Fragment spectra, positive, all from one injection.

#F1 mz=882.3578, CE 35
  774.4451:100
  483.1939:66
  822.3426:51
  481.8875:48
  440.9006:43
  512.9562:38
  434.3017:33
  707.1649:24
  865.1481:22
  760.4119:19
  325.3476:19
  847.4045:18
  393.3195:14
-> Composition C38H60NO22+; not identified further. Another ion of the same compound would help confirm this. Some main peaks are unassigned, so the spectrum may be mixed. It comes off at 2042 s.

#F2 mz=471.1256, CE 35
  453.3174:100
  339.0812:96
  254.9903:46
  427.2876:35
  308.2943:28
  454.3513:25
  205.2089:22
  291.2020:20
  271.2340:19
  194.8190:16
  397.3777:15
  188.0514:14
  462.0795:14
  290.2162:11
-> Tentative composition C19H28KO11+. Another ion of the same compound would help confirm this. Some main peaks are unassigned, so the spectrum may be mixed. It comes off at 2045 s.

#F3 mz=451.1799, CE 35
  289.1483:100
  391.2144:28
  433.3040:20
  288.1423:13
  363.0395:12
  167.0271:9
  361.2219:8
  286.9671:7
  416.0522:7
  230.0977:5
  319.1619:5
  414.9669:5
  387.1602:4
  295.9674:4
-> Tentative formulas, best first: C24H27N4O3S+ 0.16. It comes off at 2067 s.

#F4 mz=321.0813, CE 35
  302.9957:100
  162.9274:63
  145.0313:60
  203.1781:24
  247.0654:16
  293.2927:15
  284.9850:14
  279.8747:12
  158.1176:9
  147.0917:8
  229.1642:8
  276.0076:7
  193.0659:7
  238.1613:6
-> No confident match or formula. It comes off at 2099 s.

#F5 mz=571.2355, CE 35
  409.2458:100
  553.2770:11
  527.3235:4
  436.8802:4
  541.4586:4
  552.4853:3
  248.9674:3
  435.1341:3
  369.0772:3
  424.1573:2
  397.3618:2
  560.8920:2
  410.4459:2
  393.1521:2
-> Tentative composition C22H44KO14+. Another ion of the same compound would help confirm this. It comes off at 2113 s.

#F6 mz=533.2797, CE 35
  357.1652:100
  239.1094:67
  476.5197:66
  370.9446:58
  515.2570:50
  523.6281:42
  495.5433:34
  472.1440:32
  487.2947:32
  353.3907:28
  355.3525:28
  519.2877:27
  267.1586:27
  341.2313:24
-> Tentative composition C22H45O14+. Another ion of the same compound would help confirm this. Some main peaks are unassigned, so the spectrum may be mixed. It comes off at 2113 s.

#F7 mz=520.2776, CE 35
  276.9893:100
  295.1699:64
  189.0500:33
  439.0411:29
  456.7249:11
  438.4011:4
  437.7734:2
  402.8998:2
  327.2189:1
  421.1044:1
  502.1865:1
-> Tentative formulas, best first: C23H43N3O8P+ 0.44. It comes off at 2132 s.

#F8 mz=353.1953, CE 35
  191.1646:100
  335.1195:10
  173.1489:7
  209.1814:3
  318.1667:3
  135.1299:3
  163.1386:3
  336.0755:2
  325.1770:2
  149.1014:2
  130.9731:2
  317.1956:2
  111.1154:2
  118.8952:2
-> Tentative formulas, best first: C19H29O6+ 0.36. It comes off at 2141 s.

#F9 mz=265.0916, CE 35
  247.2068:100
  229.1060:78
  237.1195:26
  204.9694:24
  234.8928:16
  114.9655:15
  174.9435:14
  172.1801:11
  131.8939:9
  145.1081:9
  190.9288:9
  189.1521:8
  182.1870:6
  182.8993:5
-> Unknown. It comes off at 2142 s.

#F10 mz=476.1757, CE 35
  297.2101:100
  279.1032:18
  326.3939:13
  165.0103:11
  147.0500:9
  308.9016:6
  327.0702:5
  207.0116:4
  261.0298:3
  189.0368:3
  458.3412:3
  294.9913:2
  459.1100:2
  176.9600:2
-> Composition C20H30NO12+; not identified further. A better scan would help confirm this. Some main peaks are unassigned, so the spectrum may be mixed. It comes off at 2165 s.

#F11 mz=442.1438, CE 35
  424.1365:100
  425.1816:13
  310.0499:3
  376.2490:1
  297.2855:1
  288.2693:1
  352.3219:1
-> Not annotated. It comes off at 2165 s.

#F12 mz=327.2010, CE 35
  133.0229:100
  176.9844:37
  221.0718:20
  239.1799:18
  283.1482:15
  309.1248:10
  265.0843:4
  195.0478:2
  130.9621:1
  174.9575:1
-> Composition C14H31O8+; not identified further. A better scan would help confirm this. Some main peaks are unassigned, so the spectrum may be mixed. It comes off at 2189 s.

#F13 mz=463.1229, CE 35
  302.0784:100 <C16H14O6+•>
  301.0769:38
-> Composition C22H23O11+; not identified further. (p = 0.96). It comes off at 2190 s.
Structure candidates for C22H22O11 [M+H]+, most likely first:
- COc1cc(O)c2c(=O)c(OC3OC(CO)C(O)C(O)C3O)c(-c3ccc(O)cc3)oc2c1 (0.07)
- Leptosin, COc1c(OC2OC(CO)C(O)C(O)C2O)ccc2c1OC(=Cc1ccc(O)c(O)c1)C2=O (0.05)
- something else (0.88)

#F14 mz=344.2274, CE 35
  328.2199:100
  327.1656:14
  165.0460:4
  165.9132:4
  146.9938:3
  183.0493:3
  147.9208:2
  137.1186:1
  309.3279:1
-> Tentative composition C14H34NO8+. Another ion of the same compound would help confirm this. Some main peaks are unassigned, so the spectrum may be mixed. It comes off at 2191 s.

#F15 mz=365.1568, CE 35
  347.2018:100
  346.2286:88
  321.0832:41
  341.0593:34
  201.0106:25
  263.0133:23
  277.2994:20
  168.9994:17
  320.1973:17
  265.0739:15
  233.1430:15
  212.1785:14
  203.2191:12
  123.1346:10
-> Composition C14H30KO8+; not identified further. Another ion of the same compound would help confirm this. Some main peaks are unassigned, so the spectrum may be mixed. It comes off at 2194 s.

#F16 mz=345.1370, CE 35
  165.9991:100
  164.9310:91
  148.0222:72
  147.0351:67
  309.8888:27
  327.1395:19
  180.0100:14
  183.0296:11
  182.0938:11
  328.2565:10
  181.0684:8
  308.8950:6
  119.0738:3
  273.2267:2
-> Tentative composition C15H22NO8+. The selected precursor is its M+1 isotope peak. It comes off at 2199 s.

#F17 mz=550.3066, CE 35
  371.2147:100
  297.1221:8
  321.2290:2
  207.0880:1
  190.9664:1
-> Tentative formulas, best first: C22H48NO14+ 0.47. It comes off at 2214 s.

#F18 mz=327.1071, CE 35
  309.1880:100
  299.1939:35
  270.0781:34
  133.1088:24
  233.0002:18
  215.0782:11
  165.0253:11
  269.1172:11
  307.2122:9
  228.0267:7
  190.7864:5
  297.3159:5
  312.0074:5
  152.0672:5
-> Tentative composition C15H19O8+. Another ion of the same compound would help confirm this. Some main peaks are unassigned, so the spectrum may be mixed. It comes off at 2218 s.

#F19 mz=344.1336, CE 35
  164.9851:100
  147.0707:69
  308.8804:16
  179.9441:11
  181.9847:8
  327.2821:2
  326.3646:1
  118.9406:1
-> Composition C15H22NO8+; not identified further. A better scan would help confirm this. Some main peaks are unassigned, so the spectrum may be mixed. It comes off at 2228 s.

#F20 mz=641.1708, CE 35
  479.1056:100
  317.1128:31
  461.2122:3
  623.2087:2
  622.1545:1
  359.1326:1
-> Tentative composition C28H33O17+. A better scan would help confirm this. It comes off at 2265 s.

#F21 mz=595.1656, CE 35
  433.1332:100 <C18H25O12+>
  271.0851:23
  577.1047:17
  457.0904:6
  559.2932:5
  529.1205:2
  511.0979:2
  475.1904:2
  541.1887:1
-> Composition C27H31O15+; not identified further. A better scan would help confirm this. (p = 0.97). It comes off at 2343 s.

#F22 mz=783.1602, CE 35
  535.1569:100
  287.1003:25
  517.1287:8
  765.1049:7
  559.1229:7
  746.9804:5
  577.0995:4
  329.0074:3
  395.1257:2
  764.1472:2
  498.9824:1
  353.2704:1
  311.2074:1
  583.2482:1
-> Tentative composition C33H35O22+. A better scan would help confirm this. It comes off at 2419 s.

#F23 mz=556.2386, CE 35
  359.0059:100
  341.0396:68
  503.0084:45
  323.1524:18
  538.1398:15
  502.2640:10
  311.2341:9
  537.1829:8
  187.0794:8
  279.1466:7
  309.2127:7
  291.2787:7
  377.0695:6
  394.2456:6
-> Tentative composition C26H38NO12+. A better scan would help confirm this. Some main peaks are unassigned, so the spectrum may be mixed. It comes off at 2433 s.

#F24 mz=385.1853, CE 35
  223.0970:100 <C12H15O4+>
  205.2071:5
  367.2492:2
  375.9922:1
-> Tentative composition C19H29O8+. (p = 0.67). It comes off at 2493 s.
Structure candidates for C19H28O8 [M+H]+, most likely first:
- Artesunate, CC1CCC2C(C)C(OC(=O)CCC(=O)O)OC3OC4(C)CCC1C32OO4 (0.26)
- something else (0.74)

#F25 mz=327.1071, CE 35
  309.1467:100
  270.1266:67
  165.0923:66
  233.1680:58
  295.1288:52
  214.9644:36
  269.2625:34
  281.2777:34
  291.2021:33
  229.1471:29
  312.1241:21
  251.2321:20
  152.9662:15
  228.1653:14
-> Tentative composition C15H19O8+. Another ion of the same compound would help confirm this. Some main peaks are unassigned, so the spectrum may be mixed. It comes off at 2551 s.

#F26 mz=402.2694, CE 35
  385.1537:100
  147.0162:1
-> Composition C17H40NO9+; not identified further. A better scan would help confirm this. Some main peaks are unassigned, so the spectrum may be mixed. It comes off at 2560 s.

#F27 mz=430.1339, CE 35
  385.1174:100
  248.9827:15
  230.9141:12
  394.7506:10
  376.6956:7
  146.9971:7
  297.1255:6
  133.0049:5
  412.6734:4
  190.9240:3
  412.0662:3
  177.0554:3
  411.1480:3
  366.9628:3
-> Tentative formulas, best first: C23H22FKN3O2+ 0.10. It comes off at 2569 s.

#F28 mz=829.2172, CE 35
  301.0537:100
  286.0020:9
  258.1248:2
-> Tentative composition C39H41O20+. A better scan would help confirm this. It comes off at 2570 s.

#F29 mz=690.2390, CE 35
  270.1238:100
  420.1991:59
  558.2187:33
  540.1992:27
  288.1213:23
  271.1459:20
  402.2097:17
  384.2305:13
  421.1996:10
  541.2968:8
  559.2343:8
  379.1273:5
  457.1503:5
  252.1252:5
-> Tentative formulas, best first: C25H46N3O15P2+ 0.59. The first would be C25H45N3O15P2 as [M+H]+. Assuming C25H46N3O15P2+: peaks explained: 541.2968 C23H45N2O12+, 384.2305 C20H35NO4P+, 288.1213 C9H23NO7P+, 271.1459 C14H24O3P+, 270.1238 C15H16N3O2+. It comes off at 2583 s.

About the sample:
Listed for the study as a whole: Petroselinum crispum, blank sample
Instrument: LTQ-FT (Thermo Fisher Scientific)
Run details: cultivar: Paramount; tissue: shoot; treatment: greenhouse grown, 34S labeled; organism: Petroselinum crispum
Dataset: LC-MS analysis of parsley
